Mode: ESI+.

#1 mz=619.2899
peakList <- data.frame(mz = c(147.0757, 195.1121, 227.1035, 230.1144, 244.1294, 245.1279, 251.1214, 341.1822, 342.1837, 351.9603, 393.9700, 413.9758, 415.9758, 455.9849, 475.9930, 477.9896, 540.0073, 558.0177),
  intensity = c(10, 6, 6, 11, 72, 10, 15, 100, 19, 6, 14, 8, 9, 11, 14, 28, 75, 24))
Likely formula C29H42N6O7S ([M+H]+, ion C29H43N6O7S+). Class: Polypeptides. Retention 3.6 min.
Possible structures for C29H42N6O7S [M+H]+ (probability): CSCCC(N)C(=O)NC(Cc1ccccc1)C(=O)N1CCCC1C(=O)N1CCCC1C(=O)NC(CCC(N)=O)C(=O)O (in silico) (0.19); something else (0.81)
Peak assignments: 147.0757 C5H11N2O3+; 195.1121 C10H15N2O2+; 245.1279 C14H17N2O2+

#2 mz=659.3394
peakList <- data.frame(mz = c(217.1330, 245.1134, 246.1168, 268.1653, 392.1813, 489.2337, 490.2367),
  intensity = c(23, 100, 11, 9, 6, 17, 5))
[M+H]+ of C32H46N6O9; probably CC(NC(=O)C(N)C(C)C)C(=O)N1CCCC1C(=O)NC(Cc1ccccc1)C(=O)N1CCCC1C(=O)NC(CCC(=O)O)C(=O)O or a near isomer. Retention 3.6 min.
Possible structures for C32H46N6O9 [M+H]+ (probability): CC(NC(=O)C(N)C(C)C)C(=O)N1CCCC1C(=O)NC(Cc1ccccc1)C(=O)N1CCCC1C(=O)NC(CCC(=O)O)C(=O)O (0.80); something else (0.20)
Peak assignments: 217.1330 C13H17N2O+; 268.1653 C13H22N3O3+

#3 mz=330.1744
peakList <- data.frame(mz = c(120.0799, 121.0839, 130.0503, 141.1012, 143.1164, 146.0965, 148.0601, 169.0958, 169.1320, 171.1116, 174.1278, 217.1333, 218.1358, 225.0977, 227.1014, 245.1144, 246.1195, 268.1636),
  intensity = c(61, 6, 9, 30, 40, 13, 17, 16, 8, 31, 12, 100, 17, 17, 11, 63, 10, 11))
Low-mass fragments fit 174.1278 C12H16N+, 146.0965 C10H12N+. Retention 3.7 min.

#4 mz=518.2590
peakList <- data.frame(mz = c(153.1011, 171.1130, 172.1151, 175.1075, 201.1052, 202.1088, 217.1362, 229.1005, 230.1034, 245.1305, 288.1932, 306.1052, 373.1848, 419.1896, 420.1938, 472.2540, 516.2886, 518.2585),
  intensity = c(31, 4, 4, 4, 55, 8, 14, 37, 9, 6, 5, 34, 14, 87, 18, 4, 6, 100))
Likely formula C23H37N5O7 ([M+Na]+, ion C23H37N5NaO7+). A better scan would help confirm this. Retention 3.7 min.
Peak assignments: 153.1011 C8H13N2O+; 472.2540 C22H35N5NaO5+ (CH2O2 lost); 518.2585 C23H37N5NaO7+ precursor

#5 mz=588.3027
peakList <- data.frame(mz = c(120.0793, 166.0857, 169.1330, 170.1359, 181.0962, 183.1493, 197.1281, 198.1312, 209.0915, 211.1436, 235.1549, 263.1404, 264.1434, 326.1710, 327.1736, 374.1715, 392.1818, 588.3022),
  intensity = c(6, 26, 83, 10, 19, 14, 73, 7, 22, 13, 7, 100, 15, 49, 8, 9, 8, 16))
[M+H]+ of C29H41N5O8; probably CC(C)C(NC(=O)C1CCCN1)C(=O)NC(CCC(=O)O)C(=O)N1CCCC1C(=O)NC(Cc1ccccc1)C(=O)O or a near isomer. Class: Polypeptides. Retention 3.7 min.
Possible structures for C29H41N5O8 [M+H]+ (probability): CC(C)C(NC(=O)C1CCCN1)C(=O)NC(CCC(=O)O)C(=O)N1CCCC1C(=O)NC(Cc1ccccc1)C(=O)O (0.79); something else (0.21)
Peak assignments: 120.0793 C8H10N+; 166.0857 C9H12NO2+; 169.1330 C9H17N2O+; 181.0962 C9H13N2O2+; 183.1493 C10H19N2O+; 197.1281 C10H17N2O2+; 209.0915 C10H13N2O3+; 211.1436 C11H19N2O2+; 374.1715 C19H24N3O5+; 588.3022 C29H42N5O8+ precursor

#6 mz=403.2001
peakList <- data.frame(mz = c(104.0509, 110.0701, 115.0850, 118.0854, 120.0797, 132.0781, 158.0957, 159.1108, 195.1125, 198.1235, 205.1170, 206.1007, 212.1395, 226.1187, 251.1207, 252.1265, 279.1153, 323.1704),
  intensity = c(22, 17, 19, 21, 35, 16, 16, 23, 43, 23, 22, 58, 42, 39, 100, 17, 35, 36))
Low-mass fragments fit 158.0957 C11H12N+, 118.0854 C5H12NO2+, 115.0850 C5H11N2O+. Retention 3.8 min.

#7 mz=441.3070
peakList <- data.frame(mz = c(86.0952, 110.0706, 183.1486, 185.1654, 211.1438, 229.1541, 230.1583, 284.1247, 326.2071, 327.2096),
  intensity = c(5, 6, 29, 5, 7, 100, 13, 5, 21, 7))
Likely formula C22H40N4O5 ([M+H]+, ion C22H41N4O5+). Retention 3.8 min.
Peak assignments: 86.0952 C5H12N+; 110.0706 C5H8N3+; 183.1486 C10H19N2O+; 185.1654 C10H21N2O+; 211.1438 C11H19N2O2+; 229.1541 C11H21N2O3+; 284.1247 C12H18N3O5+; 326.2071 C16H28N3O4+

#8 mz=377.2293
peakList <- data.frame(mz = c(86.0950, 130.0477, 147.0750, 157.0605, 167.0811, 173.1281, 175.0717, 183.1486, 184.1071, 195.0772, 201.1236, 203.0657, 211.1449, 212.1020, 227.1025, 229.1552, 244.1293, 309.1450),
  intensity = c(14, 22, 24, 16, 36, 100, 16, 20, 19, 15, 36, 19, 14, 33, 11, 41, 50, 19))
Low-mass fragments fit 147.0750 C5H11N2O3+, 86.0950 C5H12N+. Retention 3.8 min.

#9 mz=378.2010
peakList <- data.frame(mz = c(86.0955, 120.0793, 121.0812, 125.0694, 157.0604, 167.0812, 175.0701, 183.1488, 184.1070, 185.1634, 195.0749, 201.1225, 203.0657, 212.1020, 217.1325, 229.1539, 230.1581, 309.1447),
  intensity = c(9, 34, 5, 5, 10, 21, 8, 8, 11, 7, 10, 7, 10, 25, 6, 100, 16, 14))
Reads as magnesium adduct ion (MgC18H30N2O5+). Retention 3.8 min.

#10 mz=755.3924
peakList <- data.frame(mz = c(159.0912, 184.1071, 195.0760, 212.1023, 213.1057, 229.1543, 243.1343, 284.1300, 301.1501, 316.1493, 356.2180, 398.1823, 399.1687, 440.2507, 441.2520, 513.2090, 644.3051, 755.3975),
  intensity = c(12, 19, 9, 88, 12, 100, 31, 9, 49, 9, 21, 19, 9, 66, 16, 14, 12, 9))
Likely formula C33H54N8O12 ([M+H]+, ion C33H55N8O12+). Retention 3.9 min.
Peak assignments: 159.0912 C10H11N2+; 184.1071 C8H14N3O2+; 195.0760 C9H11N2O3+; 212.1023 C9H14N3O3+; 229.1543 C11H21N2O3+; 644.3051 C30H42N7O9+; 755.3975 C33H55N8O12+ precursor

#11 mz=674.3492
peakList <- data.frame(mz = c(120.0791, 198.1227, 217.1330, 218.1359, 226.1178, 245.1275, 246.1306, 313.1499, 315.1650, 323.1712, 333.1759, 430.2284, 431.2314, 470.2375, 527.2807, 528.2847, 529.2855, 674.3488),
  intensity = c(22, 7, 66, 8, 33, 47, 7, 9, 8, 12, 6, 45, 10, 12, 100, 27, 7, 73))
[M+H]+ of C32H47N7O9; probably CC(C)C(NC(=O)C(CO)NC(=O)C(CCC(N)=O)NC(=O)C1CCCN1C(=O)C1CCCN1C(=O)C(N)Cc1ccccc1)C(=O)O or a near isomer. Class: Polypeptides. Retention 3.9 min.
Possible structures for C32H47N7O9 [M+H]+ (probability): CC(C)C(NC(=O)C(CO)NC(=O)C(CCC(N)=O)NC(=O)C1CCCN1C(=O)C1CCCN1C(=O)C(N)Cc1ccccc1)C(=O)O (0.74); something else (0.26)
Peak assignments: 120.0791 C8H10N+; 198.1227 C9H16N3O2+; 217.1330 C13H17N2O+; 226.1178 C10H16N3O3+; 245.1275 C14H17N2O2+; 333.1759 C13H25N4O6+; 674.3488 C32H48N7O9+ precursor

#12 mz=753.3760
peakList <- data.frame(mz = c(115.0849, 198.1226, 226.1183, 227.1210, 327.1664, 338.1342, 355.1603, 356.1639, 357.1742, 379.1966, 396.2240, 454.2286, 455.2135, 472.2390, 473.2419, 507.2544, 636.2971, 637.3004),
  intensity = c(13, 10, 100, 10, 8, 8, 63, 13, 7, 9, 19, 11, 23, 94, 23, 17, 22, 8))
Likely formula C33H52N8O12 ([M+H]+, ion C33H53N8O12+). Retention 3.9 min.
Peak assignments: 198.1226 C9H16N3O2+; 226.1183 C10H16N3O3+

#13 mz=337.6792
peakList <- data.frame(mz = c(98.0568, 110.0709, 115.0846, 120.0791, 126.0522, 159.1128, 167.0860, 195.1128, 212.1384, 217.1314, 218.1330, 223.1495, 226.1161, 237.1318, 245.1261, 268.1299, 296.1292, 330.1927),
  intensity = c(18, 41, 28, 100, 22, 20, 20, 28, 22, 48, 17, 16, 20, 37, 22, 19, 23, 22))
Not annotated. Retention 3.9 min.

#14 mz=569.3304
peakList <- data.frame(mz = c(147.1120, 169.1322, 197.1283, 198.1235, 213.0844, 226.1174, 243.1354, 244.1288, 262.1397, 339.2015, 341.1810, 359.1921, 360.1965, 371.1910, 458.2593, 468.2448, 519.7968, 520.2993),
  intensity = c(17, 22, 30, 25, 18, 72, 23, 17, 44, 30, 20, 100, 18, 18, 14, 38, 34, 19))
Unassigned. Retention 3.9 min.

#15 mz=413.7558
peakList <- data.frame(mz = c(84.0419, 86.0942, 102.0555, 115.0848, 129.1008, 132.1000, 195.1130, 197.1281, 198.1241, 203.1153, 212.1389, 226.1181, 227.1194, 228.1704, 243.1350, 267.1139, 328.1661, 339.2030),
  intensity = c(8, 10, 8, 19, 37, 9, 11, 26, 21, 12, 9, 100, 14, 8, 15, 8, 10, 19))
Low-mass fragments fit 115.0848 C5H11N2O+, 102.0555 C4H8NO2+. Retention 3.9 min.

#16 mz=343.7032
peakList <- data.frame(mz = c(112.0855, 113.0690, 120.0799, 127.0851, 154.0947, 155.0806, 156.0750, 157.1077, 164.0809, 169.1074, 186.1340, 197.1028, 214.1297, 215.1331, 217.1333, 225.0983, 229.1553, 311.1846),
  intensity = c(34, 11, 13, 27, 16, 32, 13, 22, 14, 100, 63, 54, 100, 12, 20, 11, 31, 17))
Unknown. Retention 4.0 min.

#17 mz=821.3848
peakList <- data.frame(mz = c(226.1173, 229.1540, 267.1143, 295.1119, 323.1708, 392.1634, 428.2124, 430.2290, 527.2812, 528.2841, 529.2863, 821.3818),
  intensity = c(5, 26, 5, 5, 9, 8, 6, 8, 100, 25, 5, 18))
Likely formula C37H56N8O11S ([M+H]+, ion C37H57N8O11S+). Retention 4.0 min.
Possible structures for C37H56N8O11S [M+H]+ (probability): CC(C)C(NC(=O)C(CO)NC(=O)C(CCC(N)=O)NC(=O)C1CCCN1C(=O)C1CCCN1C(=O)C(Cc1ccccc1)NC(=O)C(N)CCS(C)=O)C(=O)O (in silico) (0.14); something else (0.86)
Peak assignments: 226.1173 C10H16N3O3+; 229.1540 C11H21N2O3+; 821.3818 C37H57N8O11S+ precursor

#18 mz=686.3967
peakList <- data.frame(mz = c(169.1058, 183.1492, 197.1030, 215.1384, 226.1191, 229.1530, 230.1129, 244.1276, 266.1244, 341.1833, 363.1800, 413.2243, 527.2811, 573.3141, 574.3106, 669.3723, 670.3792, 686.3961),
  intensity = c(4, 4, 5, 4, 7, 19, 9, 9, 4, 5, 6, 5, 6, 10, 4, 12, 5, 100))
Likely formula C33H51N9O7 ([M+H]+, ion C33H52N9O7+). Retention 4.0 min.
Possible structures for C33H51N9O7 [M+H]+ (probability): CCC(C)C(NC(=O)C1CCCN1C(=O)C(Cc1ccccc1)NC(=O)C1CCCN1C(=O)CNC(=O)C(N)CCCNC(=N)N)C(=O)O (0.46); something else (0.54)
Peak assignments: 183.1492 C10H19N2O+; 197.1030 C8H13N4O2+; 215.1384 C10H19N2O3+; 229.1530 C11H21N2O3+; 527.2811 C28H39N4O6+; 669.3723 C33H49N8O7+ (NH3 lost); 686.3961 C33H52N9O7+ precursor

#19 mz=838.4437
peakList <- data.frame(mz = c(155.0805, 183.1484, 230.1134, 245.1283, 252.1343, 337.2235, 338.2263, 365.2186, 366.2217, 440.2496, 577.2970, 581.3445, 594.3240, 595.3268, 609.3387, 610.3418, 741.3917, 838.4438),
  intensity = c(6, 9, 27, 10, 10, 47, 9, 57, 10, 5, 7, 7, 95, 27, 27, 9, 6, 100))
Tentatively CCC(C)C(NC(=O)C1CCCN1C(=O)CNC(=O)C1CCCN1C(=O)C(Cc1ccccc1)NC(=O)C1CCCN1)C(=O)N1CCCC1C(=O)NC(CC(N)=O)C(=O)O or a related isomer (C41H59N9O10, [M+H]+). Retention 4.0 min.
Possible structures for C41H59N9O10 [M+H]+ (probability): CCC(C)C(NC(=O)C1CCCN1C(=O)CNC(=O)C1CCCN1C(=O)C(Cc1ccccc1)NC(=O)C1CCCN1)C(=O)N1CCCC1C(=O)NC(CC(N)=O)C(=O)O (0.52); CC(C)CC(NC(=O)C1CCCN1C(=O)CNC(=O)C1CCCN1C(=O)C(Cc1ccccc1)NC(=O)C1CCCN1)C(=O)N1CCCC1C(=O)NC(CC(N)=O)C(=O)O (in silico) (0.05); something else (0.43)
Peak assignments: 155.0805 C7H11N2O2+; 183.1484 C10H19N2O+; 245.1283 C14H17N2O2+; 252.1343 C12H18N3O3+; 741.3917 C36H53N8O9+ (C5H7NO lost); 838.4438 C41H60N9O10+ precursor

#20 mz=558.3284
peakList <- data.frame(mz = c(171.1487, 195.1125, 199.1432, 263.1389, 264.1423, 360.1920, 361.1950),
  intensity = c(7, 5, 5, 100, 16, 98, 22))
[M+H]+ of C29H43N5O6; probably CC(C)C(N)C(=O)NC(C(=O)N1CCCC1C(=O)N1CCCC1C(=O)NC(Cc1ccccc1)C(=O)O)C(C)C or a near isomer. Class: Polypeptides. Retention 4.1 min.
Possible structures for C29H43N5O6 [M+H]+ (probability): CC(C)C(N)C(=O)NC(C(=O)N1CCCC1C(=O)N1CCCC1C(=O)NC(Cc1ccccc1)C(=O)O)C(C)C (0.79); something else (0.21)
Peak assignments: 171.1487 C9H19N2O+; 195.1125 C10H15N2O2+; 199.1432 C10H19N2O2+; 263.1389 C14H19N2O3+; 360.1920 C19H26N3O4+

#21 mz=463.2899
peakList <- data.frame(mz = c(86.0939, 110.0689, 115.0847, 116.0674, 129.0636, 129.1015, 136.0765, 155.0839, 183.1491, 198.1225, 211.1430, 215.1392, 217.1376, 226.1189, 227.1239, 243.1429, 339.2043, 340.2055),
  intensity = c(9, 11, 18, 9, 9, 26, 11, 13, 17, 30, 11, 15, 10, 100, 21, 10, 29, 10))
Tentative composition C24H39N4O5+. This spectrum alone may not be enough to confirm it. Retention 4.1 min.
Peak assignments: 115.0847 C5H11N2O+; 129.1015 C6H13N2O+; 155.0839 C12H11+; 183.1491 C10H19N2O+; 198.1225 C9H16N3O2+; 211.1430 C11H19N2O2+; 215.1392 C10H19N2O3+; 243.1429 C10H19N4O3+; 339.2043 C21H27N2O2+

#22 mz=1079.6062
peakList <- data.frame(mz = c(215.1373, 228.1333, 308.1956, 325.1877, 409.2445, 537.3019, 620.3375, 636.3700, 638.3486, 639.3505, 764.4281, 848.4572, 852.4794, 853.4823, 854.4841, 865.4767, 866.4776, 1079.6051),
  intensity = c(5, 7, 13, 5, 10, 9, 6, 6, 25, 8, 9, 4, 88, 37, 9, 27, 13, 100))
Likely formula C49H82N12O15 ([M+H]+, ion C49H83N12O15+). A better scan would help confirm this. Retention 4.2 min.
Possible structures for C49H82N12O15 [M+H]+ (probability): CCC(C)C(NC(=O)C(N)CC(N)=O)C(=O)N1CCCC1C(=O)N1CCCC1C(=O)NC(CC(C)C)C(=O)NC(C(=O)NC(CCC(N)=O)C(=O)NC(C(=O)N1CCCC1C(=O)NC(C(=O)O)C(C)C)C(C)O)C(C)O (0.28); something else (0.72)
Peak assignments: 228.1333 C10H18N3O3+; 308.1956 C16H26N3O3+; 1079.6051 C49H83N12O15+ precursor

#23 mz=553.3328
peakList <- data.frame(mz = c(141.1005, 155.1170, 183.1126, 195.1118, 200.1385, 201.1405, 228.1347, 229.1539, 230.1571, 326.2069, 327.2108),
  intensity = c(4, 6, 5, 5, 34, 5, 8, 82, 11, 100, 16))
Tentatively CCC(C)C(NC(=O)C(N)CC(N)=O)C(=O)N1CCCC1C(=O)N1CCCC1C(=O)NC(CC(C)C)C(=O)O or a related isomer (C26H44N6O7, [M+H]+). Retention 4.2 min.
Possible structures for C26H44N6O7 [M+H]+ (probability): CCC(C)C(NC(=O)C(N)CC(N)=O)C(=O)N1CCCC1C(=O)N1CCCC1C(=O)NC(CC(C)C)C(=O)O (0.30); CCC(C)C(NC(=O)C1CCCN1C(=O)C1CCCN1C(=O)C(NC(=O)C(N)CC(N)=O)C(C)CC)C(=O)O (in silico) (0.10); something else (0.60)
Peak assignments: 155.1170 C8H15N2O+; 183.1126 C9H15N2O2+; 195.1118 C10H15N2O2+; 200.1385 C9H18N3O2+; 229.1539 C11H21N2O3+; 326.2069 C16H28N3O4+

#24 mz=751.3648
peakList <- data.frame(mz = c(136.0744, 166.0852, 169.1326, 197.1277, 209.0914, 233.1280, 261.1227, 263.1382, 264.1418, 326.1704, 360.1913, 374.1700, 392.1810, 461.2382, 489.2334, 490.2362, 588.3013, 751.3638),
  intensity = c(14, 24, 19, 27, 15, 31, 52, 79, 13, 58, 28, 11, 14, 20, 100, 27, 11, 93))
[M+H]+ of C38H50N6O10; probably CC(C)C(NC(=O)C1CCCN1C(=O)C(N)Cc1ccc(O)cc1)C(=O)NC(CCC(=O)O)C(=O)N1CCCC1C(=O)NC(Cc1ccccc1)C(=O)O or a near isomer. Retention 4.2 min.
Possible structures for C38H50N6O10 [M+H]+ (probability): CC(C)C(NC(=O)C1CCCN1C(=O)C(N)Cc1ccc(O)cc1)C(=O)NC(CCC(=O)O)C(=O)N1CCCC1C(=O)NC(Cc1ccccc1)C(=O)O (0.78); something else (0.22)
Peak assignments: 136.0744 C8H10NO+; 166.0852 C9H12NO2+; 169.1326 C9H17N2O+; 197.1277 C10H17N2O2+; 209.0914 C10H13N2O3+; 233.1280 C13H17N2O2+; 261.1227 C14H17N2O3+; 263.1382 C14H19N2O3+; 326.1704 C15H24N3O5+; 374.1700 C19H24N3O5+; 751.3638 C38H51N6O10+ precursor

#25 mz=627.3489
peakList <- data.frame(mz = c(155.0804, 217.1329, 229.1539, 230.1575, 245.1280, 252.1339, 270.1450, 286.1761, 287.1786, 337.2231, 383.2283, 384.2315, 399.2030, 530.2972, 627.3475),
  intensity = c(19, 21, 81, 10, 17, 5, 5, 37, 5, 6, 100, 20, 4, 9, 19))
[M+H]+ of C32H46N6O7; probably Isoleucine, L-prolyl-phenylalanyl-prolylglycyl-prolyl-, CCC(C)C(NC(=O)C1CCCN1C(=O)CNC(=O)C1CCCN1C(=O)C(Cc1ccccc1)NC(=O)C1CCCN1)C(=O)O or a near isomer. Retention 4.2 min.
Possible structures for C32H46N6O7 [M+H]+ (probability): Isoleucine, L-prolyl-phenylalanyl-prolylglycyl-prolyl-, CCC(C)C(NC(=O)C1CCCN1C(=O)CNC(=O)C1CCCN1C(=O)C(Cc1ccccc1)NC(=O)C1CCCN1)C(=O)O (0.71); CC(C)CC(NC(=O)C1CCCN1C(=O)CNC(=O)C1CCCN1C(=O)C(Cc1ccccc1)NC(=O)C1CCCN1)C(=O)O (in silico) (0.03); something else (0.26)
Peak assignments: 155.0804 C7H11N2O2+; 217.1329 C13H17N2O+; 229.1539 C11H21N2O3+; 245.1280 C14H17N2O2+; 252.1339 C12H18N3O3+; 286.1761 C13H24N3O4+; 399.2030 C21H27N4O4+; 530.2972 C27H40N5O6+ (C5H7NO lost); 627.3475 C32H47N6O7+ precursor

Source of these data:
Source: Staphylococcus aureus
Acquired on: impact
Medium: CA-MHB
Strain: D712
Method: positive polarity, MS2
Time: 2.25 h
Dataset: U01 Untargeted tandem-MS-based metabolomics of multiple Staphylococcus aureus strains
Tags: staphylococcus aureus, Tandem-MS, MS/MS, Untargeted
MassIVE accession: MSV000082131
